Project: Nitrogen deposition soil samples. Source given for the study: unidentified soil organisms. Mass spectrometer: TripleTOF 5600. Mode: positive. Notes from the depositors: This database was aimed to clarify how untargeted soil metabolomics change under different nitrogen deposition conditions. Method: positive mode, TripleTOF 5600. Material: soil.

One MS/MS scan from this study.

add_spectrum(title=1, precursor_mz=471.2735, retention_time_s=472, m_z=[69.0695,83.0839,85.0988,89.0653,93.0655,95.0878,97.1011,121.1031,123.1149,133.1007,187.1533,189.1648,223.2045,299.2366,299.2578,435.3316,471.2740], abundance=[3,17,10,7,7,19,7,4,8,10,7,10,5,6,100,16,23], label=["","","","","","","C7H13+","","","C10H13+","","C14H21+","C15H27O+","","C18H35O3+","","precursor"])
Annotation: Probably LPG 15:0, C21H43O9P, as [M+H]+. A better scan would help confirm this. (p = 0.74)
